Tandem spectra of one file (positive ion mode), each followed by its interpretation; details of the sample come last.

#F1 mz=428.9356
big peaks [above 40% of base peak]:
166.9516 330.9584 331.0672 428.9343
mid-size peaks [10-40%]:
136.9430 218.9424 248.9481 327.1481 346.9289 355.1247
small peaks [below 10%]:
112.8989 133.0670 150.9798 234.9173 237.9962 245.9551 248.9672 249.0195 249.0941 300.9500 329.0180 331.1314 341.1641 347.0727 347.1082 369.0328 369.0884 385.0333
Reads as inorganic or metal-containing ion. RT = 0.4 min

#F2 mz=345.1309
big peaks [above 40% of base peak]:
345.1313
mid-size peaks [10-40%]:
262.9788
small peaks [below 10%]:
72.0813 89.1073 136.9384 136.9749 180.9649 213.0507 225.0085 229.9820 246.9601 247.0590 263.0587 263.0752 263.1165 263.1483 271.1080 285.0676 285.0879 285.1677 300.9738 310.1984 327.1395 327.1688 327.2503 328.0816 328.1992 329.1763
Low-mass fragments fit 89.1073 C4H13N2+, 72.0813 C4H10N+. No formula scored well. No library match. RT = 0.5 min

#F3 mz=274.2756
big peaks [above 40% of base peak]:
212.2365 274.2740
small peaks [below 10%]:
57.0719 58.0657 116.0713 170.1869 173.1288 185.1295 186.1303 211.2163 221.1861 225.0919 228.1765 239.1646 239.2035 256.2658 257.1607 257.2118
Ranked ion formulas (unconfirmed): C16H36NO2+ 0.69. The first would be C16H35NO2 as [M+H]+. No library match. RT = 0.7 min

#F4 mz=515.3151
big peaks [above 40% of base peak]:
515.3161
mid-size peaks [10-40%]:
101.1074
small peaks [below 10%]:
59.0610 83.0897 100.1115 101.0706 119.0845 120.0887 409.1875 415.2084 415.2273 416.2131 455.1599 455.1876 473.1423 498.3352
Low-mass fragments fit 101.1074 C5H13N2+, 101.0706 C4H9N2O+, 100.1115 C6H14N+, 59.0610 C2H7N2+. No formula scored well. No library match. RT = 0.7 min

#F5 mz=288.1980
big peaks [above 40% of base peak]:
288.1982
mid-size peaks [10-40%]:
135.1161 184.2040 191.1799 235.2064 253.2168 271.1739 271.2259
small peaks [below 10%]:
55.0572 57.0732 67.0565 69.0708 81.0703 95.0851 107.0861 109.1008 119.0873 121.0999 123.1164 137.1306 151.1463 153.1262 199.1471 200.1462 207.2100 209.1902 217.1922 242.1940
Low-mass fragments fit 123.1164 C9H15+, 109.1008 C8H13+, 107.0861 C8H11+, 95.0851 C7H11+, 81.0703 C6H9+. No formula scored well. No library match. RT = 0.8 min

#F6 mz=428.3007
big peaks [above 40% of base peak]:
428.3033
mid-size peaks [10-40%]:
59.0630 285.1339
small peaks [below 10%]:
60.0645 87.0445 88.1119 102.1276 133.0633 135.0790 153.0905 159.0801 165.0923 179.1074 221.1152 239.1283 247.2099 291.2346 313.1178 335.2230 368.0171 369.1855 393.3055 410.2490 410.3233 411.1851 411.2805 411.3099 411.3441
Low-mass fragments fit 102.1276 C6H16N+, 88.1119 C5H14N+, 87.0445 C4H7O2+. No formula scored well. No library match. RT = 0.9 min

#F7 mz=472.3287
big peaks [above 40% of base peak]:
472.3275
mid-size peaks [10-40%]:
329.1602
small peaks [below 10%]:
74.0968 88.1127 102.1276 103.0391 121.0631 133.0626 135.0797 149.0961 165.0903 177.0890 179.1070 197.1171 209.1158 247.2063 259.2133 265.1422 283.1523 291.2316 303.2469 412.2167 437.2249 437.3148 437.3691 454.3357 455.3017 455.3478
Losses from the precursor: NH3 to 455.3017. Low-mass fragments fit 103.0391 C4H7O3+, 88.1127 C5H14N+, 74.0968 C4H12N+. No formula scored well. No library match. RT = 0.9 min

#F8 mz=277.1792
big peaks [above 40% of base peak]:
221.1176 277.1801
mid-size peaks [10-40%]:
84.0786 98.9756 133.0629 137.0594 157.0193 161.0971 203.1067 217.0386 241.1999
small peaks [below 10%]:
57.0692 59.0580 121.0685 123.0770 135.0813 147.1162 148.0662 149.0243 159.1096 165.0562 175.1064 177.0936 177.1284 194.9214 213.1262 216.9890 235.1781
Low-mass fragments fit 147.1162 C11H15+, 135.0813 C9H11O+, 57.0692 C4H9+. No formula scored well. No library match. RT = 0.9 min

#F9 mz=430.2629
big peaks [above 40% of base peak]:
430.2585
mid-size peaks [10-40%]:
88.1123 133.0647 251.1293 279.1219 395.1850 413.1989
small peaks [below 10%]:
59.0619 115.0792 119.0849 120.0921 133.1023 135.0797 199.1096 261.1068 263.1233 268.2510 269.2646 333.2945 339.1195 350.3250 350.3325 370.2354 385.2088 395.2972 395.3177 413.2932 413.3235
Low-mass fragments fit 119.0849 C9H11+, 88.1123 C5H14N+. No formula scored well. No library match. RT = 0.9 min

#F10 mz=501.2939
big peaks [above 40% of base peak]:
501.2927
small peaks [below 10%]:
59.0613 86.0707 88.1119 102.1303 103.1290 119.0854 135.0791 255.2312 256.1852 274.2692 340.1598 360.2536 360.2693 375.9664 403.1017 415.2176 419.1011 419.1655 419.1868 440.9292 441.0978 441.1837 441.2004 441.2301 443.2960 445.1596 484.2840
Low-mass fragments fit 119.0854 C9H11+, 88.1119 C5H14N+, 86.0707 C3H8N3+. No formula scored well. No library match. RT = 1.0 min

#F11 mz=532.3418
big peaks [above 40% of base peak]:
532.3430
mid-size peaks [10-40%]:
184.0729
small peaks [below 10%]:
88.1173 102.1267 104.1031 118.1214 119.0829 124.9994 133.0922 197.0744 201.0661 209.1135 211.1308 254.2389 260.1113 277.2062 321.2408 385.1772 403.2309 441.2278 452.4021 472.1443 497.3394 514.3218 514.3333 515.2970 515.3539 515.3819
Ion C27H51NO7P+, likely [M+H]+ of C27H50NO7P; structure open. RT = 1.3 min

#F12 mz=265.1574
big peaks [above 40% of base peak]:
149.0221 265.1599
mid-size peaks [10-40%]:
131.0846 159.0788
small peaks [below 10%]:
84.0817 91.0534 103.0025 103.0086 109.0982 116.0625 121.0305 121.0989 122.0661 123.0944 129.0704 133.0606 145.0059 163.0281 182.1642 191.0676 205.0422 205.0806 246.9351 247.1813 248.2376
Low-mass fragments fit 129.0704 C10H9+, 91.0534 C7H7+. No formula scored well. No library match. RT = 1.4 min

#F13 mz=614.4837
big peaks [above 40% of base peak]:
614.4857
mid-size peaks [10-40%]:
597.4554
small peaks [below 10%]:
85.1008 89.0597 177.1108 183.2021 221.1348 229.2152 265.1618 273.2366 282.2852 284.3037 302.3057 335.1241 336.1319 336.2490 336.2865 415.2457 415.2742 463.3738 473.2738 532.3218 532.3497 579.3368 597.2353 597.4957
Losses from the precursor: NH3 to 597.4554. Low-mass fragments fit 89.0597 C4H9O2+. No formula scored well. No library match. RT = 1.7 min

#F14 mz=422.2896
big peaks [above 40% of base peak]:
127.1119 [C8H15O+] 149.0229 [C8H5O3+] 405.2649 [C24H37O5+ (NH3 lost)] 422.2926 [precursor]
mid-size peaks [10-40%]:
109.1011 [C8H13+]
small peaks [below 10%]:
57.0708 57.0783 59.0620 71.0875 83.0855 86.0984 113.1377 121.0268 125.0013 144.1090 229.1437 [C12H21O4+] 243.2152 261.1505 279.1609 279.1855 315.0074 369.3188 371.2892 380.2289 387.3310 404.2405 405.3040 405.3466
Ion C24H40NO5+, likely [M+NH4]+ of C24H36O5; structure open. Likely class: Benzene and substituted derivatives. RT = 1.8 min

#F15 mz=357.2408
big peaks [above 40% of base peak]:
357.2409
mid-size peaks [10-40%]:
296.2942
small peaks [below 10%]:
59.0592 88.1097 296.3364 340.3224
Ion formula probably C18H38KO4+. This ion alone may not settle the call. RT = 1.8 min

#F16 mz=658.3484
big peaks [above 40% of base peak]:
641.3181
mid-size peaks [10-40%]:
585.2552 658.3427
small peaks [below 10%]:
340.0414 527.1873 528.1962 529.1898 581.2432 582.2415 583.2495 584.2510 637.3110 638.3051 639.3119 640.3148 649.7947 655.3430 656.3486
Losses from the precursor: NH3 to 641.3181. Ranked ion formulas (unconfirmed): C36H49N3NaO7+ 0.14. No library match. RT = 2.6 min

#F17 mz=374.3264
big peaks [above 40% of base peak]:
265.2522 [C18H33O+] 339.2899 [C21H39O3+ (H2O + NH3 lost)] 357.3022
mid-size peaks [10-40%]:
247.2427 [C18H31+] 374.3276 [precursor]
small peaks [below 10%]:
67.0559 69.0714 81.0705 83.0856 93.0706 95.0876 97.1016 107.0879 109.1021 111.1149 121.1011 [C9H13+] 123.1177 125.1340 135.1166 [C10H15+] 149.1317 151.1443 163.1477 165.1610 169.1603 177.1665 191.1788 205.1954 283.2650
Composition C21H44NO4+; not identified further. Likely class: Glycerolipids. RT = 2.9 min

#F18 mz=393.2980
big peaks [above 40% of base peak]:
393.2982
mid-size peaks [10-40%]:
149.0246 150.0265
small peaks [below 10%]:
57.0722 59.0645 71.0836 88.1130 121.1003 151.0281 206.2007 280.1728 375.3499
Composition C22H42NaO4+; not identified further. This ion alone may not settle the call. RT = 3.0 min

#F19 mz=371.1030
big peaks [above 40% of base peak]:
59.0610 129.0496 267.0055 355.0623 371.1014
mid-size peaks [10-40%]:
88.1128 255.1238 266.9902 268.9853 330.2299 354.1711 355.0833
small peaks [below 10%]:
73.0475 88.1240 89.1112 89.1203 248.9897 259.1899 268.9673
Reads as siloxane background ion. This scan alone may not settle the call. RT = 3.1 min

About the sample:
Sample origin: Homo sapiens
Study design: Huh-7 (HuH-7 Lok) hepatoma cells with stable overexpression or shRNA knockdown of NAFLD-associated genes (GCKR, PPP1R3B, TM6SF2) were lipid-starved and loaded with oleic acid. Untargeted lipidomics compares each modified line with its vector or non-targeting control.
Material: cultured hepatoma cells
Genotype: PPP1R3B overexpression
Treatment: oleic acid 200 uM
Strain: HuH-7 Lok
Time: 24 h
Method: positive mode QTOF lipidomics
Medium: delipidated serum DMEM
Title: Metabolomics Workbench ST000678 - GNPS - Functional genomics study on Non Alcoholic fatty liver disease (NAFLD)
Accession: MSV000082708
